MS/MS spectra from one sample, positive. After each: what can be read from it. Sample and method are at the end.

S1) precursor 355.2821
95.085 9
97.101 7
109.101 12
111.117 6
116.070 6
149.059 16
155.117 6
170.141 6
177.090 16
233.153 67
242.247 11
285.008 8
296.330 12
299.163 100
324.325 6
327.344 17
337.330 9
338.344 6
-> Fragments with one fitting formula: 116.070 C5H10NO2+, 111.117 C8H15+, 109.101 C8H13+, 97.101 C7H13+, 95.085 C7H11+. No formula scored well. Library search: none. It comes off at 32.2 min.

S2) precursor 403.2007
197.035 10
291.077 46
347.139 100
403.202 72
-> No formula scored well. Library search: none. It comes off at 32.4 min.

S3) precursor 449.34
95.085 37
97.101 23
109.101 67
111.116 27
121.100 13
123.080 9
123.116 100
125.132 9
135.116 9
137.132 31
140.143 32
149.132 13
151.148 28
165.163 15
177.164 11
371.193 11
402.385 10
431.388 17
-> Fragments with one fitting formula: 165.163 C12H21+, 151.148 C11H19+, 149.132 C11H17+, 140.143 C9H18N+, 137.132 C10H17+, 135.116 C10H15+, 125.132 C9H17+, 123.116 C9H15+, 123.080 C8H11O+, 121.100 C9H13+, 111.116 C8H15+, 109.101 C8H13+, 97.101 C7H13+, 95.085 C7H11+. No formula scored well. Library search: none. It comes off at 34.7 min.

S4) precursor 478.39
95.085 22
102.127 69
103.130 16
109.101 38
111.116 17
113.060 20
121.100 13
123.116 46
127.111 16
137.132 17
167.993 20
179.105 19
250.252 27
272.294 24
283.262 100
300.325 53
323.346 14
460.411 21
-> Fragments with one fitting formula: 137.132 C10H17+, 123.116 C9H15+, 113.060 C6H9O2+, 111.116 C8H15+, 109.101 C8H13+, 102.127 C6H16N+, 95.085 C7H11+. No formula scored well. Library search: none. It comes off at 31.8 min.

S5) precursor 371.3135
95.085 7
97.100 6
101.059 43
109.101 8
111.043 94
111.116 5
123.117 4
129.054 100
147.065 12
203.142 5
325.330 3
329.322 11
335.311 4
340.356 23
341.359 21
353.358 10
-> Fragments with one fitting formula: 109.101 C8H13+, 97.100 C7H13+, 95.085 C7H11+. No formula scored well. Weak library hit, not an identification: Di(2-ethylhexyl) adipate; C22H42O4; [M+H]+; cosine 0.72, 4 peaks. It comes off at 31.5 min.

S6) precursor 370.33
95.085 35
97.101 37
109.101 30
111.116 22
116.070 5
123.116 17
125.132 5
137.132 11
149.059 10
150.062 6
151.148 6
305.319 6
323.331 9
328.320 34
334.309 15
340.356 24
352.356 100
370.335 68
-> Fragments with one fitting formula: 151.148 C11H19+, 137.132 C10H17+, 123.116 C9H15+, 116.070 C5H10NO2+, 111.116 C8H15+, 109.101 C8H13+, 97.101 C7H13+, 95.085 C7H11+. No formula scored well. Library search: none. It comes off at 33.3 min.

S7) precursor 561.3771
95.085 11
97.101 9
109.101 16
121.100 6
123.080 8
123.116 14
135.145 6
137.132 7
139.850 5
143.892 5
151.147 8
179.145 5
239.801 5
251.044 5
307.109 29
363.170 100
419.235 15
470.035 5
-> Fragments with one fitting formula: 151.147 C11H19+, 137.132 C10H17+, 123.116 C9H15+, 121.100 C9H13+, 109.101 C8H13+, 97.101 C7H13+, 95.085 C7H11+. No formula scored well. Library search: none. It comes off at 34.2 min.

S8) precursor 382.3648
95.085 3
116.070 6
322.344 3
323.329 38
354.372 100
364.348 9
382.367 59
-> Fragments with one fitting formula: 116.070 C5H10NO2+. No formula scored well. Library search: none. It comes off at 33.3 min.

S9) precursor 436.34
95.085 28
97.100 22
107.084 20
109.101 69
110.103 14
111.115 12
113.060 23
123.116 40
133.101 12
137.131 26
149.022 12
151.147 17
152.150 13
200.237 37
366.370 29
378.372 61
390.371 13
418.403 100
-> Fragments with one fitting formula: 151.147 C11H19+, 137.131 C10H17+, 133.101 C10H13+, 123.116 C9H15+, 113.060 C6H9O2+, 109.101 C8H13+, 107.084 C8H11+, 97.100 C7H13+, 95.085 C7H11+. No formula scored well. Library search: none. It comes off at 31.9 min.

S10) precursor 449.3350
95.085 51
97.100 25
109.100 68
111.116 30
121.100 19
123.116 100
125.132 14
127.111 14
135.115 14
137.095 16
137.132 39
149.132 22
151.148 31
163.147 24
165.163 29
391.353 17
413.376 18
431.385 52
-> Fragments with one fitting formula: 165.163 C12H21+, 163.147 C12H19+, 151.148 C11H19+, 149.132 C11H17+, 137.132 C10H17+, 135.115 C10H15+, 125.132 C9H17+, 123.116 C9H15+, 121.100 C9H13+, 111.116 C8H15+, 109.100 C8H13+, 97.100 C7H13+, 95.085 C7H11+. No formula scored well. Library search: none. It comes off at 31.5 min.

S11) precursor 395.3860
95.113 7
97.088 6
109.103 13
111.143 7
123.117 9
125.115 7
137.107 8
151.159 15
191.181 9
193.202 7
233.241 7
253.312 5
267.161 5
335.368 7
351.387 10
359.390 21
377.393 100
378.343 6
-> Fragments with one fitting formula: 137.107 C8H13N2+, 123.117 C9H15+. No formula scored well. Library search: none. It comes off at 34.6 min.

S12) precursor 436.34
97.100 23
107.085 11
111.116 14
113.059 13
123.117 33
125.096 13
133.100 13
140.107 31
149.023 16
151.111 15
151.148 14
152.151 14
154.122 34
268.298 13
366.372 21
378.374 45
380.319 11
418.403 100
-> Fragments with one fitting formula: 154.122 C9H16NO+, 151.148 C11H19+, 151.111 C10H15O+, 140.107 C8H14NO+, 133.100 C10H13+, 125.096 C8H13O+, 123.117 C9H15+, 113.059 C6H9O2+, 111.116 C8H15+, 107.085 C8H11+, 97.100 C7H13+. No formula scored well. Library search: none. It comes off at 34.0 min.

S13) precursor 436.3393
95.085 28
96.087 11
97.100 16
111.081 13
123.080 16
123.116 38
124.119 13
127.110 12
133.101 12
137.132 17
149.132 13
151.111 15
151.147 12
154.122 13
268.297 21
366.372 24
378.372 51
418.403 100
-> Fragments with one fitting formula: 151.147 C11H19+, 151.111 C10H15O+, 149.132 C11H17+, 137.132 C10H17+, 133.101 C10H13+, 123.116 C9H15+, 123.080 C8H11O+, 111.081 C7H11O+, 97.100 C7H13+, 95.085 C7H11+. No formula scored well. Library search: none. It comes off at 32.9 min.

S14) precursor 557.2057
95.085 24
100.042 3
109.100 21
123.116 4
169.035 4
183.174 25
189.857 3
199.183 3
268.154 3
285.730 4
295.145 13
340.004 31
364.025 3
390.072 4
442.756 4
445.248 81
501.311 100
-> Fragments with one fitting formula: 109.100 C8H13+, 95.085 C7H11+. No formula scored well. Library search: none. It comes off at 32.8 min.

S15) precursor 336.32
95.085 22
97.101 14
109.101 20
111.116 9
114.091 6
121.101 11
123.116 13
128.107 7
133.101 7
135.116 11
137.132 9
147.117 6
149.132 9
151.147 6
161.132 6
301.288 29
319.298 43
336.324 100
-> Fragments with one fitting formula: 135.116 C10H15+, 133.101 C10H13+, 128.107 C7H14NO+, 123.116 C9H15+, 121.101 C9H13+, 111.116 C8H15+, 109.101 C8H13+, 97.101 C7H13+, 95.085 C7H11+. No formula scored well. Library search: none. It comes off at 32.2 min.

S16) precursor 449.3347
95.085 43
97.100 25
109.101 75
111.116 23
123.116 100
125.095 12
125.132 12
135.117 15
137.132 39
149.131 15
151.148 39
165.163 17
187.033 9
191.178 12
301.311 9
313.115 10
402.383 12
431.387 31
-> Fragments with one fitting formula: 165.163 C12H21+, 151.148 C11H19+, 149.131 C11H17+, 137.132 C10H17+, 135.117 C10H15+, 125.132 C9H17+, 123.116 C9H15+, 111.116 C8H15+, 109.101 C8H13+, 97.100 C7H13+, 95.085 C7H11+. No formula scored well. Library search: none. It comes off at 33.7 min.

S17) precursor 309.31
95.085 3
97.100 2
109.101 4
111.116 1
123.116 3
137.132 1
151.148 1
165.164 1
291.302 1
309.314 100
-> Fragments with one fitting formula: 109.101 C8H13+, 97.100 C7H13+, 95.085 C7H11+. No formula scored well. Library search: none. It comes off at 33.6 min.

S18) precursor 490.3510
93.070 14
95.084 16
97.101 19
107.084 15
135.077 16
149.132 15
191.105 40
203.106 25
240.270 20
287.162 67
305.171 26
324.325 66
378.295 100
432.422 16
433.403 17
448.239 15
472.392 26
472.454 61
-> Fragments with one fitting formula: 149.132 C11H17+, 97.101 C7H13+, 95.084 C7H11+, 93.070 C7H9+. No formula scored well. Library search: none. It comes off at 33.6 min.

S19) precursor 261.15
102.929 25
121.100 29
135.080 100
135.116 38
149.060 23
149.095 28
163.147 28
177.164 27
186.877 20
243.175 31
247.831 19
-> Fragments with one fitting formula: 135.080 C9H11O+. No formula scored well. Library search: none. It comes off at 33.5 min.

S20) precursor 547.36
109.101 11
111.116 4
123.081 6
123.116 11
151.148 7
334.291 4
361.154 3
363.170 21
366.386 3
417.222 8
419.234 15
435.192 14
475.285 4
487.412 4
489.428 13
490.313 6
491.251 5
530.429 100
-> Fragments with one fitting formula: 151.148 C11H19+, 123.116 C9H15+, 123.081 C8H11O+, 109.101 C8H13+. No formula scored well. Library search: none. It comes off at 32.2 min.

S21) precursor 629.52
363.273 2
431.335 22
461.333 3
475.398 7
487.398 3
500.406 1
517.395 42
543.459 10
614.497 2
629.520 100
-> No formula scored well. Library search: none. It comes off at 33.7 min.

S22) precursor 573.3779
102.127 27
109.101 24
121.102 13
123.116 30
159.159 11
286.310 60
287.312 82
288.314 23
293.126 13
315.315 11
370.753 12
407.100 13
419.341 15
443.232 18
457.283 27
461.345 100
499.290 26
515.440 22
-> Fragments with one fitting formula: 159.159 C7H19N4+, 123.116 C9H15+, 109.101 C8H13+, 102.127 C6H16N+. No formula scored well. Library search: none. It comes off at 31.3 min.

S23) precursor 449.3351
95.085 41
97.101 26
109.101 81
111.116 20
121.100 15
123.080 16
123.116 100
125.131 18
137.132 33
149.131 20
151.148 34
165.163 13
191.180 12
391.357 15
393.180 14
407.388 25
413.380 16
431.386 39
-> Fragments with one fitting formula: 165.163 C12H21+, 151.148 C11H19+, 149.131 C11H17+, 137.132 C10H17+, 125.131 C9H17+, 123.116 C9H15+, 121.100 C9H13+, 111.116 C8H15+, 109.101 C8H13+, 97.101 C7H13+, 95.085 C7H11+. No formula scored well. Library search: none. It comes off at 32.6 min.

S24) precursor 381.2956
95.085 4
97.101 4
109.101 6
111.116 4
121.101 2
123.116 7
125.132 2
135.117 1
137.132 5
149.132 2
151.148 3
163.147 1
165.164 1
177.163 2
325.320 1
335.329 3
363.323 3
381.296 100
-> Fragments with one fitting formula: 165.164 C12H21+, 163.147 C12H19+, 151.148 C11H19+, 149.132 C11H17+, 137.132 C10H17+, 135.117 C10H15+, 125.132 C9H17+, 123.116 C9H15+, 121.101 C9H13+, 111.116 C8H15+, 109.101 C8H13+, 97.101 C7H13+, 95.085 C7H11+. No formula scored well. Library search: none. It comes off at 31.3 min.

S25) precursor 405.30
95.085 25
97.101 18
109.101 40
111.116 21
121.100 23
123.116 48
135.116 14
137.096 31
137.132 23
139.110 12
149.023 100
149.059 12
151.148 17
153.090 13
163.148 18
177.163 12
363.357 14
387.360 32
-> Fragments with one fitting formula: 163.148 C12H19+, 151.148 C11H19+, 137.132 C10H17+, 137.096 C9H13O+, 135.116 C10H15+, 123.116 C9H15+, 121.100 C9H13+, 111.116 C8H15+, 109.101 C8H13+, 97.101 C7H13+, 95.085 C7H11+. No formula scored well. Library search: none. It comes off at 32.9 min.

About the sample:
Organism: Homo sapiens
Instrument: LTQ Orbitrap Velos
Treatment: mock infection
Time: 48 h
Method: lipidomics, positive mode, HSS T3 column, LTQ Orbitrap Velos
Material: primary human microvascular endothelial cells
Extract: MPLEx chloroform phase (lipids)
Dataset: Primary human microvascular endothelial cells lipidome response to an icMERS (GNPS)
Tags: omics, lipidomics, MERS-CoV
MassIVE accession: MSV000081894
